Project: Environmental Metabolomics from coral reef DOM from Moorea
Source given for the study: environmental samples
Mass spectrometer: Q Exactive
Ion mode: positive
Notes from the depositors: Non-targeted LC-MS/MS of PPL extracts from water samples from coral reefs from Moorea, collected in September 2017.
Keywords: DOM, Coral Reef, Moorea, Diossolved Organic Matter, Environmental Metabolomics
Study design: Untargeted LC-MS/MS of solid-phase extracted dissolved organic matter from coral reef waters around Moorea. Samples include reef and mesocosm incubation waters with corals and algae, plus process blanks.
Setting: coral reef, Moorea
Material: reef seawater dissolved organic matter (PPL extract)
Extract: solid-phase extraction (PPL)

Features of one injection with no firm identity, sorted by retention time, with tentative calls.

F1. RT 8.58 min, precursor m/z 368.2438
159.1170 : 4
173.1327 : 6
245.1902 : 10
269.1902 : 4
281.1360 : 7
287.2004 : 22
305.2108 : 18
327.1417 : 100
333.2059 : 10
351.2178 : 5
Ion C20H34NO5+, likely [M+NH4]+ of C20H30O5; structure open. Some main peaks are unassigned, so the spectrum may be mixed.

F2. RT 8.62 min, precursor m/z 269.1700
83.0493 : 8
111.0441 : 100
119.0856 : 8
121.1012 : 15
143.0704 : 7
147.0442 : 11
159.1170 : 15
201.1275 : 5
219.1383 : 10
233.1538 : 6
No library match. No confident formula. Small ions: 121.1012 C9H13+, 119.0856 C9H11+, 83.0493 C5H7O+.

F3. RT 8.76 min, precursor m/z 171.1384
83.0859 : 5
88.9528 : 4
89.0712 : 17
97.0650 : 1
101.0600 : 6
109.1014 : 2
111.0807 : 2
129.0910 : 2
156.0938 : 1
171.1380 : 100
Ion C10H19O2+, likely [M+H]+ of C10H18O2; structure open.

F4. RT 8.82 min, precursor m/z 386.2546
87.0443 : 35 [C4H7O2+]
115.0868 : 6
121.0650 : 34 [C8H9O+]
163.0757 : 13 [C10H11O2+]
177.1277 : 49 [C12H17O+ from *Cc1cc(C)c(O)c(C(C)(C)C)c1]
207.1020 : 100 [C12H15O3+]
263.1644 : 23
313.1648 : 14 [C16H25O6+ from *c1cc(CCC(=O)OCCOCCOCCO)cc(C)c1O]
337.1645 : 8
368.2949 : 7
Likely Cc1cc(CCC(=O)OCCOCCOCCO)cc(C(C)(C)C)c1O (C20H32O6, [M+NH4]+). Likely class: Benzene and substituted derivatives.
Chance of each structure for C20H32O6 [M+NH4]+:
- 77% Cc1cc(CCC(=O)OCCOCCOCCO)cc(C(C)(C)C)c1O
- 23% something else

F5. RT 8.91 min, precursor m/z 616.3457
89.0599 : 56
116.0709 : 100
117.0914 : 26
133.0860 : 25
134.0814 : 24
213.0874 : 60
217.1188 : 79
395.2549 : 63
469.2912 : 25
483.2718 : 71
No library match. Candidate ion formulas, none certain: C29H50N3O11+ (score 0.24, explains 92%). Small ions: 134.0814 C5H12NO3+, 117.0914 C6H13O2+, 116.0709 C5H10NO2+, 89.0599 C4H9O2+. Commonly read as 89.0599 (polyethylene glycol unit), though other structures fit.

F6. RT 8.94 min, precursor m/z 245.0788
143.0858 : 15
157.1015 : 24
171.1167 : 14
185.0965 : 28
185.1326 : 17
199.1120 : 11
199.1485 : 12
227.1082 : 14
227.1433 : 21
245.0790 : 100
Best ion formula, uncertain: C12H14NaO4+.

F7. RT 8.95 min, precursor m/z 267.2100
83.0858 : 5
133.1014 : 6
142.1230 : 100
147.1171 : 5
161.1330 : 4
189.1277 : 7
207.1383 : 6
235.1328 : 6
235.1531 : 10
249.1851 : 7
Best ion formula, uncertain: C20H27+. The call may need more than this one scan. Some main peaks are unassigned, so the spectrum may be mixed.

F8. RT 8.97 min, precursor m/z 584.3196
167.0819 : 11 [C8H11N2O2+]
179.1432 : 12 [C12H19O+]
185.0924 : 100 [C8H13N2O3+]
213.0874 : 17 [C9H13N2O4+]
251.1030 : 16 [C12H15N2O4+]
296.1241 : 34 [C13H18N3O5+]
363.2285 : 14 [C20H31N2O4+]
455.2757 : 11 [C23H39N2O7+]
483.2706 : 23 [C24H39N2O8+]
584.3216 : 11 [C28H46N3O10+ (precursor)]
Best ion formula, uncertain: C28H46N3O10+.

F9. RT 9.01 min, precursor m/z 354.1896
178.0477 : 6 [C7H9NNaO3+]
238.1055 : 8 [C10H17NNaO4+]
253.0683 : 5 [C10H14NaO6+]
267.1207 : 36 [C12H20NaO5+ loss of C4H9NO]
305.1387 : 4
305.1759 : 4
319.1910 : 4
336.2690 : 19
337.1646 : 4
354.1900 : 100 [C16H29NNaO6+ (precursor)]
Ion C16H29NNaO6+, likely [M+Na]+ of C16H29NO6; structure open.

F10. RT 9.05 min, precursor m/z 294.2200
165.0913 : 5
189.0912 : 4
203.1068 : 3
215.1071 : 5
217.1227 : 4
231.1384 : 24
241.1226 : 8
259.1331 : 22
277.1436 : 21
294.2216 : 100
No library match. No confident formula.

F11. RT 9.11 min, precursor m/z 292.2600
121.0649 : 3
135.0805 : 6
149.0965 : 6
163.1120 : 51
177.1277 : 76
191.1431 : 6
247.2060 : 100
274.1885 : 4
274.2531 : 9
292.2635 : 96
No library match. No confident formula.

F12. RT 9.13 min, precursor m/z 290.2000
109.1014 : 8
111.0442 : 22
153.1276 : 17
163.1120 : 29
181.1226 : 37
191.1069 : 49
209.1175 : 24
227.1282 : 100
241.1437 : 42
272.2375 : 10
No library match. No confident formula. Small ions: 153.1276 C10H17O+, 109.1014 C8H13+.

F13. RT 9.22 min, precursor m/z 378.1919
109.0287 : 9 [C6H5O2+]
129.0185 : 100 [C5H5O4+]
130.0219 : 37
135.0442 : 6 [C8H7O2+]
137.0600 : 52 [C8H9O2+]
163.0757 : 21 [C10H11O2+]
181.0863 : 10 [C10H13O3+]
185.0813 : 36 [C9H13O4+]
186.0846 : 32
378.1932 : 6 [C20H28NO6+ (precursor)]
Tentatively Dibenzo-18-crown-6, c1ccc2c(c1)OCCOCCOc1ccccc1OCCOCCO2 or a related isomer (C20H24O6, [M+NH4]+).
Chance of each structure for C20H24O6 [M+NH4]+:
- 10% Dibenzo-18-crown-6, c1ccc2c(c1)OCCOCCOc1ccccc1OCCOCCO2
- 90% something else

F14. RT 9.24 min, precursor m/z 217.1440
79.0545 : 7 [C6H7+]
83.0857 : 18 [C6H11+]
93.0700 : 7 [C7H9+]
97.1013 : 72 [C7H13+]
107.0856 : 29 [C8H11+]
125.0962 : 100 [C8H13O+ loss of C3H8O3]
135.0806 : 23 [C9H11O+ loss of C2H10O3]
153.0912 : 19 [C9H13O2+ loss of C2H8O2]
157.1225 : 8 [C9H17O2+ from *CCCCCCCC(=O)OC]
203.1279 : 45 [C10H19O4+ loss of CH2]
Likely Dimethyl azelate, COC(=O)CCCCCCCC(=O)OC (C11H20O4, [M+H]+). Likely class: Fatty Acyls.
Chance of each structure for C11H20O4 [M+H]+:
- 71% Dimethyl azelate, COC(=O)CCCCCCCC(=O)OC
- 4% 10-Methoxy-10-oxodecanoic acid, COC(=O)CCCCCCCCC(=O)O
- 25% something else

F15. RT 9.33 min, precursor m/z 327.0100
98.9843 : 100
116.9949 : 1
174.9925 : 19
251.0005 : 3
Best ion formula, uncertain: C9H19Cl3O4P+.
Chance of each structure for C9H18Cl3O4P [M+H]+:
- 39% Tris(2-chloropropyl) phosphate, CC(Cl)COP(=O)(OCC(C)Cl)OCC(C)Cl
- 17% Tris(1-chloro-2-propyl)phosphate, CC(CCl)OP(=O)(OC(C)CCl)OC(C)CCl
- 6% bis(1-chloropropan-2-yl) 2-chloropropyl phosphate, CC(Cl)COP(=O)(OC(C)CCl)OC(C)CCl
- 4% 1-chloropropan-2-yl bis(2-chloropropyl) phosphate, CC(Cl)COP(=O)(OCC(C)Cl)OC(C)CCl
- 4% Tris(3-chloropropyl) phosphate, O=P(OCCCCl)(OCCCCl)OCCCCl
- 30% something else

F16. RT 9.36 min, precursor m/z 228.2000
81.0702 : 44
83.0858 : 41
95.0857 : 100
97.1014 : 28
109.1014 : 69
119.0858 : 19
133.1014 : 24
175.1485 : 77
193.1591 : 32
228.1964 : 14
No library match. No confident formula.

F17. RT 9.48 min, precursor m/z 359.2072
107.0856 : 8 [C8H11+]
129.0185 : 100 [C5H5O4+]
139.0028 : 37
157.0136 : 95 [C6H5O5+]
183.0658 : 14 [C9H11O4+]
185.0813 : 54 [C9H13O4+]
213.0757 : 12 [C10H13O5+]
299.1641 : 9
341.1991 : 22
341.3032 : 13
Ion C18H31O7+, likely [M+H]+ of C18H30O7; structure open. Likely class: Carboxylic acids and derivatives.

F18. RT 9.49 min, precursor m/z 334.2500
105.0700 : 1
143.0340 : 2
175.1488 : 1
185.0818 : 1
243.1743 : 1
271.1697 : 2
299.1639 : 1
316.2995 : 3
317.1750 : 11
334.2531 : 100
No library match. No confident formula. Small ions: 105.0700 C8H9+.

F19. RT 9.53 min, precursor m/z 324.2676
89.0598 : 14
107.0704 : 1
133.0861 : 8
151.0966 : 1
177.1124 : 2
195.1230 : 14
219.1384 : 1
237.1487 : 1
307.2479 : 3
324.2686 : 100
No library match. No confident formula. Small ions: 107.0704 C4H11O3+, 89.0598 C4H9O2+. Commonly read as 89.0598 (polyethylene glycol unit), though other structures fit.

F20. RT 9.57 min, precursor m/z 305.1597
111.0078 : 2
129.0184 : 100 [C5H5O4+]
139.0028 : 4
147.0290 : 2
157.0134 : 8 [C6H5O5+]
185.0812 : 40 [C9H13O4+]
203.0913 : 2
287.2564 : 1
Tentatively 5-butoxy-3-butoxycarbonyl-3-hydroxy-5-oxopentanoic acid, CCCCOC(=O)CC(O)(CC(=O)O)C(=O)OCCCC or a related isomer (C14H24O7, [M+H]+). Likely class: Carboxylic acids and derivatives.
Chance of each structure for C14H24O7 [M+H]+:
- 19% 5-butoxy-3-butoxycarbonyl-3-hydroxy-5-oxopentanoic acid, CCCCOC(=O)CC(O)(CC(=O)O)C(=O)OCCCC
- 19% 1,3-Dibutyl citrate, CCCCOC(=O)CC(O)(CC(=O)OCCCC)C(=O)O
- 3% CCCCOC(=O)CC(O)(CC(=O)OCC)C(=O)OCC
- 59% something else

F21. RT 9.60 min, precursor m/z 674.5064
87.0443 : 7 [C4H7O2+]
89.0600 : 12 [C4H9O2+ from *COC(C)CO]
99.0806 : 8 [C6H11O+]
101.0964 : 7 [C6H13O+]
115.0756 : 24 [C6H11O2+]
117.0912 : 100 [C6H13O2+]
133.0861 : 6
175.1333 : 46 [C9H19O3+]
233.1753 : 16 [C12H25O4+]
447.3477 : 10
Likely PPG (11), CC(O)COC(C)COC(C)COC(C)COC(C)COC(C)COC(C)COC(C)COC(C)COC(C)COC(C)CO (C33H68O12, [M+NH4]+). Likely class: Organooxygen compounds.
Chance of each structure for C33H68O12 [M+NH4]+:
- 70% PPG (11), CC(O)COC(C)COC(C)COC(C)COC(C)COC(C)COC(C)COC(C)COC(C)COC(C)COC(C)CO
- 30% something else

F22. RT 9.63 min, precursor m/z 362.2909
85.1014 : 33 [C6H13+]
95.0857 : 25 [C7H11+]
113.0963 : 46 [C7H13O+]
121.1015 : 26 [C9H13+]
139.1119 : 26 [C9H15O+]
185.1177 : 23 [C10H17O3+]
277.2164 : 100 [C18H29O2+ loss of CH11NO3]
295.2269 : 93 [C18H31O3+ loss of CH9NO2]
309.2425 : 70 [C19H33O3+ loss of 2 H2O + NH3]
362.2861 : 70
Tentatively the lipid FA 18:1;O3 methyl ester (C19H36O5, [M+NH4]+).

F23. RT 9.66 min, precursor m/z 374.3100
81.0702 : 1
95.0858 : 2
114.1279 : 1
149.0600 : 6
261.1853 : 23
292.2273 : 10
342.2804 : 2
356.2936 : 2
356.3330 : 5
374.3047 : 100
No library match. No confident formula. Small ions: 114.1279 C7H16N+, 95.0858 C7H11+, 81.0702 C6H9+.

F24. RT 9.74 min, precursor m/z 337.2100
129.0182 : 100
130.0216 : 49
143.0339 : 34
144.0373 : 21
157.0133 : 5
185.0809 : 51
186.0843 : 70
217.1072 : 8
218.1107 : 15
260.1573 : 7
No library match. No confident formula. Small ions: 143.0339 C6H7O4+, 129.0182 C5H5O4+.

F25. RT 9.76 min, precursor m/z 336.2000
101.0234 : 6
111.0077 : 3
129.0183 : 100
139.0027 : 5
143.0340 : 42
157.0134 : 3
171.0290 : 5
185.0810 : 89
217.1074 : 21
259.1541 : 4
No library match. No confident formula. Small ions: 129.0183 C5H5O4+, 101.0234 C4H5O3+.

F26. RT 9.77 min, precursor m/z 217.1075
87.0079 : 2
101.0235 : 12 [C4H5O3+]
111.0078 : 2
111.1169 : 4
119.0341 : 17 [C4H7O4+ loss of C6H10O]
129.0184 : 100 [C5H5O4+ loss of C5H12O]
143.0341 : 25 [C6H7O4+ loss of C4H10O]
157.1013 : 2
185.0812 : 5 [C9H13O4+ loss of CH4O]
199.1118 : 2
Ion C10H17O5+, likely [M+H]+ of C10H16O5; structure open. Likely class: Keto acids and derivatives.

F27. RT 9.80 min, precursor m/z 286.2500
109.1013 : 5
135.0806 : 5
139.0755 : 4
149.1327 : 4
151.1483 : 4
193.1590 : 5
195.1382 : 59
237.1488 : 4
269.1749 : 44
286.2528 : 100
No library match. No confident formula. Small ions: 151.1483 C11H19+, 149.1327 C11H17+, 109.1013 C8H13+.

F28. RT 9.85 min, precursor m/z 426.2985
75.0444 : 79 [C3H7O2+]
83.0858 : 10 [C6H11+]
85.1014 : 41 [C6H13+]
97.1013 : 13 [C7H13+]
98.9843 : 46 [H4O4P+]
142.0266 : 21 [C2H9NO4P+]
173.0213 : 27 [C3H10O6P+]
285.2786 : 13 [C18H37O2+]
383.2563 : 100 [C18H40O6P+ loss of C2H5N]
426.2958 : 10 [C20H45NO6P+ (precursor)]
Tentatively the lipid LPE O-15:0 (C20H44NO6P, [M+H]+).

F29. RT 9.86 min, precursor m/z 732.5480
87.0443 : 5 [C4H7O2+]
89.0599 : 7 [C4H9O2+]
99.0806 : 6 [C6H11O+]
101.0962 : 5 [C6H13O+]
115.0755 : 17 [C6H11O2+]
117.0911 : 100 [C6H13O2+]
133.0860 : 4
175.1331 : 36 [C9H19O3+]
233.1750 : 13 [C12H25O4+]
447.3477 : 8
Tentatively PPG (12), CC(O)COC(C)COC(C)COC(C)COC(C)COC(C)COC(C)COC(C)COC(C)COC(C)COC(C)COC(C)CO (C36H74O13, [M+NH4]+). Likely class: Organooxygen compounds.
Chance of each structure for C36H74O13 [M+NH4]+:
- 69% PPG (12), CC(O)COC(C)COC(C)COC(C)COC(C)COC(C)COC(C)COC(C)COC(C)COC(C)COC(C)COC(C)CO
- 5% OCCCOCCCOCCCOCCCOCCCOCCCOCCCOCCCOCCCOCCCOCCCOCCCO
- 26% something else

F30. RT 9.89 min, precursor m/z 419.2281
111.0077 : 2
115.0755 : 49 [C6H11O2+]
129.0183 : 100 [C5H5O4+]
138.0220 : 1
139.0027 : 5
156.0327 : 2
157.0134 : 11 [C6H5O5+]
185.0811 : 44 [C9H13O4+]
217.0347 : 2
243.0864 : 3
Tentatively CCCCOC(=O)COC(=O)CC(O)(CC(=O)OCCCC)C(=O)OCCCC or a related isomer (C20H34O9, [M+H]+). Likely class: Carboxylic acids and derivatives.

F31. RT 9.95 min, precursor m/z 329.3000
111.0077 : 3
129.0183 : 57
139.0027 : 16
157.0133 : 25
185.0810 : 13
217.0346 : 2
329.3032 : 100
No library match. No confident formula. Small ions: 129.0183 C5H5O4+, 111.0077 C5H3O3+.

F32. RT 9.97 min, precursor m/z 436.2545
115.0755 : 100 [C6H11O2+]
129.0184 : 32 [C5H5O4+]
139.0027 : 8
157.0135 : 20 [C6H5O5+]
185.0811 : 19 [C9H13O4+]
213.0760 : 4
217.0347 : 6 [C8H9O7+]
259.1540 : 3
273.0968 : 2
341.1967 : 3
Tentatively CCCCOC(=O)COC(=O)CC(O)(CC(=O)OCCCC)C(=O)OCCCC or a related isomer (C20H34O9, [M+NH4]+). Likely class: Carboxylic acids and derivatives.

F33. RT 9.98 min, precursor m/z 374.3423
85.1014 : 100 [C6H13+]
91.0544 : 41 [C7H7+]
114.1279 : 90 [C7H16N+]
126.1279 : 17 [C8H16N+]
135.0805 : 24 [C9H11O+]
166.1229 : 16 [C10H16NO+]
248.1946 : 13
261.2139 : 14
282.2701 : 25
356.3170 : 16
Ion C25H44NO+, likely [M+H]+ of C25H43NO; structure open.

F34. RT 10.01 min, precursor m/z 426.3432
85.1014 : 19 [C6H13+]
89.0598 : 100 [C4H9O2+]
133.0861 : 52
171.1745 : 3
177.1124 : 16 [C8H17O4+]
215.2009 : 10 [C13H27O2+]
259.2267 : 4
283.1752 : 14 [C12H27O7+]
394.3113 : 3
409.3164 : 20 [C21H45O7+ loss of NH3]
Tentatively CCCCCCCCCOCCOCCOCCOCCOCCOCCO (C21H44O7, [M+NH4]+). Likely class: Organooxygen compounds.
Chance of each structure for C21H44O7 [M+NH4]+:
- 66% CCCCCCCCCOCCOCCOCCOCCOCCOCCO
- 34% something else
